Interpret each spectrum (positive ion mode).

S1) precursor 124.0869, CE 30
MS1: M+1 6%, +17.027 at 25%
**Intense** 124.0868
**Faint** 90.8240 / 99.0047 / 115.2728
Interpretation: The ion is C6H10N3+. This ion alone may not settle the call. Retention time: 20.1 min.

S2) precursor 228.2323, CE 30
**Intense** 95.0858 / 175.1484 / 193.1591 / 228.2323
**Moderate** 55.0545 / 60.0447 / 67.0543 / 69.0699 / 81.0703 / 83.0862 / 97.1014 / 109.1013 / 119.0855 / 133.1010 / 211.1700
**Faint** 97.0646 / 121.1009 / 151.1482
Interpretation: C14H30NO+; most likely C14H29NO as [M+H]+. No structure assigned. Estimated probability 0.95. The spectrum may be mixed. Retention time: 20.2 min.
Possible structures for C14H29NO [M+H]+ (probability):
2-aminotetradec-3-en-1-ol, CCCCCCCCCCC=CC(N)CO 0.27
something else 0.73
Peak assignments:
55.0545 C4H7+
60.0447 C2H6NO+
67.0543 C5H7+
69.0699 C5H9+
81.0703 C6H9+
83.0862 C6H11+
95.0858 C7H11+
97.0646 C6H9O+
97.1014 C7H13+
109.1013 C8H13+
121.1009 C9H13+
151.1482 C11H19+ (loss of C3H11NO)
228.2323 C14H30NO+ (precursor)

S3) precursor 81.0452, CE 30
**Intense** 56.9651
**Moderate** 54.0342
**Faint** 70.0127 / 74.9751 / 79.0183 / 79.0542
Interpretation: Small ions: 54.0342 C3H4N+. The spectrum may be mixed. Retention time: 20.2 min.

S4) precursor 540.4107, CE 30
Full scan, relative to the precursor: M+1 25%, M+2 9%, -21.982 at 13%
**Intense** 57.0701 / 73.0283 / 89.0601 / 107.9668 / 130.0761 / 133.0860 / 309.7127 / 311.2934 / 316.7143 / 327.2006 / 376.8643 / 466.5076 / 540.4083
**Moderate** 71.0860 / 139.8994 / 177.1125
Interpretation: Tentative composition C27H58NO9+. This spectrum alone may not be enough to confirm it. Estimated probability 0.75. Retention time: 20.4 min.
Possible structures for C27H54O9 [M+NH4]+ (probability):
CCCCCCCCCCCCCOCCOCCOCCOCCOCCOCCOCC(=O)O 0.20
something else 0.80
Peak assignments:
57.0701 C4H9+
71.0860 C5H11+
73.0283 C3H5O2+
89.0601 C4H9O2+
133.0860 C6H13O3+
177.1125 C8H17O4+
327.2006 C14H31O8+
540.4083 C27H58NO9+ (precursor)

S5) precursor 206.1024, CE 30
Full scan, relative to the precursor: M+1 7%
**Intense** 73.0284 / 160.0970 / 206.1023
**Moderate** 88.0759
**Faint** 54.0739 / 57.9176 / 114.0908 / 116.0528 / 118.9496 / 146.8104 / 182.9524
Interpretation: C8H16NO5+; most likely C8H15NO5 as [M+H]+. No structure assigned. Likely class: Carboxylic acids and derivatives. Estimated probability 0.88. Retention time: 20.5 min.
Possible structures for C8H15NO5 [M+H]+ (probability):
O=COCCN(CCO)CCOC=O (in silico) 0.12
something else 0.88
Peak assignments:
73.0284 C3H5O2+
88.0759 C4H10NO+
114.0908 C6H12NO+ (loss of C2H4O4)
160.0970 C7H14NO3+ (loss of CH2O2)
206.1023 C8H16NO5+ (precursor)

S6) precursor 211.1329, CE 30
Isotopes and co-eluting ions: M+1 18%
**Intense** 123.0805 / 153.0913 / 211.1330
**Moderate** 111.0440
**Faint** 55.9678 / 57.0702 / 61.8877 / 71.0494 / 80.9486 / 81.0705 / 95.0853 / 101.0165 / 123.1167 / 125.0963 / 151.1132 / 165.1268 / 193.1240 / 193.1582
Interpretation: C12H19O3+; most likely C12H18O3 as [M+H]+. No structure assigned. Estimated probability 0.80. Retention time: 21.0 min.
Peak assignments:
57.0702 C4H9+
71.0494 C4H7O+
81.0705 C6H9+
95.0853 C7H11+
111.0440 C6H7O2+
123.0805 C8H11O+ (loss of C4H8O2)
123.1167 C9H15+ (loss of C3H4O3)
125.0963 C8H13O+ (loss of C4H6O2)
153.0913 C9H13O2+ (loss of C3H6O)
165.1268 C11H17O+ (loss of CH2O2)
211.1330 C12H19O3+ (precursor)

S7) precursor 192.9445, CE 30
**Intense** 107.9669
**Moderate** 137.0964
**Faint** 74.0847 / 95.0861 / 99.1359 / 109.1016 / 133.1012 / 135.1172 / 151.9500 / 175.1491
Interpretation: Not annotated. Retention time: 21.2 min.

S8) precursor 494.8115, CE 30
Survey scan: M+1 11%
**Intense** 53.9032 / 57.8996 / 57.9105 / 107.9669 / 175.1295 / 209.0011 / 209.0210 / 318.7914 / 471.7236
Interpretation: Reads as inorganic or metal-containing ion. Estimated probability 0.65. Retention time: 21.5 min.

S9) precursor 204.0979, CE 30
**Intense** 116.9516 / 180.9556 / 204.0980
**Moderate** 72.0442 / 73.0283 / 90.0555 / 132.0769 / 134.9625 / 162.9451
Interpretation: Tentative composition C7H14N3O4+. This spectrum alone may not be enough to confirm it. Much of the strong signal is not assigned to this ion. Retention time: 22.1 min.

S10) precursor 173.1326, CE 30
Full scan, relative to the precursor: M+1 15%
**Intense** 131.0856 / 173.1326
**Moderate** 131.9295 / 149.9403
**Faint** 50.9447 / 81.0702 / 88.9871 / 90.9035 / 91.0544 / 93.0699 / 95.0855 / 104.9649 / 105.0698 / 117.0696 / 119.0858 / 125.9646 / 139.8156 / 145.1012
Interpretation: The ion is C13H17+. A better scan would help confirm this. Estimated probability 0.97. Retention time: 22.3 min.
Possible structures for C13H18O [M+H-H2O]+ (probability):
4,6,7-trimethyl-1,2,3,4-tetrahydronaphthalen-1-ol, Cc1cc2c(cc1C)C(O)CCC2C 0.09
2,2,4,7-tetramethyl-1,3-dihydroinden-1-ol, Cc1ccc(C)c2c1CC(C)(C)C2O 0.04
something else 0.87
Peak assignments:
81.0702 C6H9+ (loss of C7H8)
91.0544 C7H7+ (loss of C6H10)
93.0699 C7H9+ (loss of C6H8)
95.0855 C7H11+ (loss of C6H6)
105.0698 C8H9+ (loss of C5H8)
117.0696 C9H9+ (loss of C4H8)
119.0858 C9H11+ (loss of C4H6)
131.0856 C10H11+ (loss of C3H6)
145.1012 C11H13+ (loss of C2H4)
173.1326 C13H17+ (precursor)

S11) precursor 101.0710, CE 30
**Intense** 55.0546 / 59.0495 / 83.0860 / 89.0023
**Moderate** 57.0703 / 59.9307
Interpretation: Tentative composition C4H9N2O+. The spectrum may be mixed. Retention time: 22.3 min.

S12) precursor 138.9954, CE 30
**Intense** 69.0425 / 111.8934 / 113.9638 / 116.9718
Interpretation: Reads as inorganic or metal-containing ion. Estimated probability 0.65. The spectrum may be mixed. Retention time: 22.7 min.

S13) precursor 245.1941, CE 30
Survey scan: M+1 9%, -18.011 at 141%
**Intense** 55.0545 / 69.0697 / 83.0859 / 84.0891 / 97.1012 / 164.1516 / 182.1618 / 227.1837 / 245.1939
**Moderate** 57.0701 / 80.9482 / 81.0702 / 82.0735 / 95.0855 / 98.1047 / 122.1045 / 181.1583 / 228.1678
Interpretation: The ion is C13H26NO3+. What was isolated is the M+1 isotope of that ion. Retention time: 22.8 min.

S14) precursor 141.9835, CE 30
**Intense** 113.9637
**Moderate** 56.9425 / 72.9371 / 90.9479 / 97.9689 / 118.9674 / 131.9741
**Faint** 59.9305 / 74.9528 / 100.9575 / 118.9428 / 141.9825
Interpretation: Reads as inorganic or metal-containing ion. Estimated probability 0.80. The spectrum may be mixed. Retention time: 22.8 min.

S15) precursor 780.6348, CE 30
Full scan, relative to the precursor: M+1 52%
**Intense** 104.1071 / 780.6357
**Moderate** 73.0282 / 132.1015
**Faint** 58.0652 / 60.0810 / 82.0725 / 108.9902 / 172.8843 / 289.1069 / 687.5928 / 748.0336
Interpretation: C46H86NO8+; most likely C46H86NO8 as [M]+. No structure assigned. Estimated probability 0.88. Retention time: 23.4 min.
Peak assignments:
58.0652 C3H8N+
60.0810 C3H10N+
73.0282 C3H5O2+
104.1071 C5H14NO+
132.1015 C6H14NO2+
289.1069 C16H17O5+
687.5928 C44H79O5+ (loss of C2H7NO3)
780.6357 C46H86NO8+ (precursor)

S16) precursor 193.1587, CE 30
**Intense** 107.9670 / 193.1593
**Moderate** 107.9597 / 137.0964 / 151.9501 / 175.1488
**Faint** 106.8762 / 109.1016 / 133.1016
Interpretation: The ion is C13H21O+. Much of the strong signal is not assigned to this ion. The spectrum may be mixed. Retention time: 23.6 min.

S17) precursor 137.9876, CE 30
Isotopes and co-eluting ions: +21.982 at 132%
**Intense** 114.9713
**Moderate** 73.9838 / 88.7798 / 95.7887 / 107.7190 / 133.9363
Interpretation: Reads as inorganic or metal-containing ion. A better scan would help confirm this. Estimated probability 0.78. Retention time: 23.8 min.

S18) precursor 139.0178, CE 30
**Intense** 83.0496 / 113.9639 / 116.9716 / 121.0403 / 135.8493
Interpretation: Reads as inorganic or metal-containing ion. Estimated probability 0.65. The spectrum may be mixed. Retention time: 23.8 min.

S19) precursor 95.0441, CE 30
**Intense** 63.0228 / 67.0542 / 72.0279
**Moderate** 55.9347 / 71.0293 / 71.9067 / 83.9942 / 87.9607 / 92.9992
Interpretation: Unknown. The spectrum may be mixed. Retention time: 24.0 min.

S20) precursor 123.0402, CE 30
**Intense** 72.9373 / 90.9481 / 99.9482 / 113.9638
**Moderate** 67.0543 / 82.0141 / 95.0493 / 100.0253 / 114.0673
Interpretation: Small ions: 67.0543 C5H7+. The spectrum may be mixed. Retention time: 24.2 min.

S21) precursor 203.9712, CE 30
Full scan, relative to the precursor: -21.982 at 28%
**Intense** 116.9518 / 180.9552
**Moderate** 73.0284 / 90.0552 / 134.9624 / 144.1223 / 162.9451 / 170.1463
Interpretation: Reads as inorganic or metal-containing ion. Estimated probability 0.80. Retention time: 24.2 min.

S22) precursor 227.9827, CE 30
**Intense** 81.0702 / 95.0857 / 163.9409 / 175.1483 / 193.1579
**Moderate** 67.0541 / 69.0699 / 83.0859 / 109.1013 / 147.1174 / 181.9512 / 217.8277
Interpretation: No annotation. The spectrum may be mixed. Retention time: 24.6 min.

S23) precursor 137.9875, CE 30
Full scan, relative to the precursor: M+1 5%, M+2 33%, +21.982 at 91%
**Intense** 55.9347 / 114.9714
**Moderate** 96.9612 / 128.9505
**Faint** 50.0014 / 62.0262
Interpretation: Reads as inorganic or metal-containing ion. Estimated probability 0.80. Retention time: 24.7 min.

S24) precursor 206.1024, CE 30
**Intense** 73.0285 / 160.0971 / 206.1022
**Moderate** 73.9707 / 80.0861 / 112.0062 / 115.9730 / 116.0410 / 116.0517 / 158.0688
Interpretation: Ranked ion formulas (unconfirmed): C8H16NO5+, score 0.83. The first would be C8H15NO5 as [M+H]+. Assuming C8H16NO5+: fragment formulas: 160.0971 C7H14NO3+, 73.0285 C3H5O2+. Losses from the precursor: CH2O2 to 160.0971. Retention time: 24.7 min.

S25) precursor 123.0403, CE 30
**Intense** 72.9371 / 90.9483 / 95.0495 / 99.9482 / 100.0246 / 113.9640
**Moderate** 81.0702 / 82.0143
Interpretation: No confident match or formula. The spectrum may be mixed. Retention time: 24.8 min.

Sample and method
MS platform: Thermo Q Exactive Orbitrap
Run type: pooled QC
Run details: material: Feces; chromatography: Reversed phase; Thermo Hypersil GOLD aQ (100 x 2.1mm,1.9um)
Data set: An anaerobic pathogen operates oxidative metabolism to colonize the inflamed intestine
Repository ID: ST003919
